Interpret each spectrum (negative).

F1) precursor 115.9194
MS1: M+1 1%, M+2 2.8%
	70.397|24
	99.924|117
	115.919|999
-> Likely inorganic or metal-containing ion. A better scan would help confirm this. Retention 1 s. Energy setting: 21.5.

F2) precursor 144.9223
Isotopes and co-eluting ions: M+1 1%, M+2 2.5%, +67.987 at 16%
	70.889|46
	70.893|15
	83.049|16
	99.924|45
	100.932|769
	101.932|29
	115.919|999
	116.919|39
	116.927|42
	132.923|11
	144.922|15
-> Likely inorganic or metal-containing ion. Retention 1 s. Energy setting: 21.5.

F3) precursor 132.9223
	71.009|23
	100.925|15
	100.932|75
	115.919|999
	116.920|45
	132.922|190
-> Likely inorganic or metal-containing ion. A better scan would help confirm this. Retention 1 s. Energy setting: 21.5.

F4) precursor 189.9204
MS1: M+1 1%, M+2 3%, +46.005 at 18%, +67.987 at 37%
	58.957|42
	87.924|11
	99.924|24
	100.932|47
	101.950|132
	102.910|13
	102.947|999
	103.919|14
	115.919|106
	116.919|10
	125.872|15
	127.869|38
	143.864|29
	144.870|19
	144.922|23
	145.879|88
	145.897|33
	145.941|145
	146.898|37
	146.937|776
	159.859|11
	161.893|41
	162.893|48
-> Likely inorganic or metal-containing ion. Retention 1 s. Energy setting: 21.5.

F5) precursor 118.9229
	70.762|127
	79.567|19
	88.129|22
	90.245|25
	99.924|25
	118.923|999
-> Likely inorganic or metal-containing ion. A better scan would help confirm this. Retention 1 s. Energy setting: 21.5.

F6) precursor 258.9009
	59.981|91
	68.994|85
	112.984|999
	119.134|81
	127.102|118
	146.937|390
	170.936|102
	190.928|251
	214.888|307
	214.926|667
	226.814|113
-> Likely inorganic or metal-containing ion. Retention 2 s. Energy setting: 21.5.

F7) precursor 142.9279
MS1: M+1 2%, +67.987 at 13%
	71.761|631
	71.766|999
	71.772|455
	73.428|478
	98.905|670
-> Likely inorganic or metal-containing ion. A better scan would help confirm this. Retention 2 s. Energy setting: 21.5.

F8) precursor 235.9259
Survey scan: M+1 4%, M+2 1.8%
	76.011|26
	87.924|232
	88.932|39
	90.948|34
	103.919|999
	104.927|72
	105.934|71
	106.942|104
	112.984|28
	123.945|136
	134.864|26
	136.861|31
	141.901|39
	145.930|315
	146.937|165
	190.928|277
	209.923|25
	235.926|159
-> Likely inorganic or metal-containing ion. Retention 3 s. Energy setting: 21.5.

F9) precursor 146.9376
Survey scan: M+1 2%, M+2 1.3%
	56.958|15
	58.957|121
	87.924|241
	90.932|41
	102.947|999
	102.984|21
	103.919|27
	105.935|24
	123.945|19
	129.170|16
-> Likely inorganic or metal-containing ion. Retention 3 s. Energy setting: 21.5.

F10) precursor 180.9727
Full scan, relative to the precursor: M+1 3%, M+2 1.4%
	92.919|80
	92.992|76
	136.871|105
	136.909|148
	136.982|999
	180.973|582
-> Likely inorganic or metal-containing ion. Retention 3 s. Energy setting: 21.5.

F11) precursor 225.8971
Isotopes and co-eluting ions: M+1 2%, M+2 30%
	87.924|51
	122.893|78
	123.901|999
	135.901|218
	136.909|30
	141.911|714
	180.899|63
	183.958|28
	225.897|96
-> Likely inorganic or metal-containing ion. Retention 3 s. Energy setting: 21.5.

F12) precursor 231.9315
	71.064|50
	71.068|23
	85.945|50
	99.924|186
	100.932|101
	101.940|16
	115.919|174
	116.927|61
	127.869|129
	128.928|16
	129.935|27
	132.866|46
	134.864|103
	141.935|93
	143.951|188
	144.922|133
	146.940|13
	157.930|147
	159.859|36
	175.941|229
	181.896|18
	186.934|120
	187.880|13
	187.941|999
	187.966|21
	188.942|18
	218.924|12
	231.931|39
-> Likely inorganic or metal-containing ion. Retention 3 s. Energy setting: 21.5.

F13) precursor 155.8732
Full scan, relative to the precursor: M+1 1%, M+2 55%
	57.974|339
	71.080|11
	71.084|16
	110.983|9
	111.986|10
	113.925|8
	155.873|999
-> Likely inorganic or metal-containing ion. Retention 3 s. Energy setting: 21.5.

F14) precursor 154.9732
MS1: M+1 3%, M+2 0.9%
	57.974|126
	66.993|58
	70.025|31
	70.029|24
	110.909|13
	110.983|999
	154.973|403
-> Likely inorganic or metal-containing ion. A better scan would help confirm this. Retention 3 s. Energy setting: 21.5.

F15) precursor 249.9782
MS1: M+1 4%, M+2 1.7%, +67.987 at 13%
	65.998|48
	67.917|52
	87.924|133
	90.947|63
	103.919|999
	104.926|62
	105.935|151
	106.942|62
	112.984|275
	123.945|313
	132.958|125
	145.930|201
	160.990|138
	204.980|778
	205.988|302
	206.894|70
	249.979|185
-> Likely inorganic or metal-containing ion. Retention 3 s. Energy setting: 21.5.

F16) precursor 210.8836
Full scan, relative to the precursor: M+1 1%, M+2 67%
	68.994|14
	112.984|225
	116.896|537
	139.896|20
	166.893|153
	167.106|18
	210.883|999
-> Likely inorganic or metal-containing ion. Retention 3 s. Energy setting: 21.5.

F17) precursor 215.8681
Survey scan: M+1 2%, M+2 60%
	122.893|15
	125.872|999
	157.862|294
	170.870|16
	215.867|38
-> Likely inorganic or metal-containing ion. Retention 4 s. Energy setting: 21.5.

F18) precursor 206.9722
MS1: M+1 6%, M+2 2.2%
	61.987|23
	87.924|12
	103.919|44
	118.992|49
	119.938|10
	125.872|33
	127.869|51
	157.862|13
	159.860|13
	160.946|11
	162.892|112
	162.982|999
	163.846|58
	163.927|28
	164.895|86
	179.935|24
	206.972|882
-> Likely inorganic or metal-containing ion. Retention 4 s. Energy setting: 21.5.

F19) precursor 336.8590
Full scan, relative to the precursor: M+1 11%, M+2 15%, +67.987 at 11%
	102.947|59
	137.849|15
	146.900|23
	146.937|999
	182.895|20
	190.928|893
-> Likely inorganic or metal-containing ion. Retention 4 s. Energy setting: 21.5.

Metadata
Organism or sample type: Solanum lycopersicum
Acquired on: Thermo Q Exactive Plus Orbitrap
Run details: strain: Moneymaker; extract: isopropanol/chloroform/methanol lipid extraction; treatment: control (no waterlogging); material: roots; method: C30 reversed phase, negative mode
Dataset: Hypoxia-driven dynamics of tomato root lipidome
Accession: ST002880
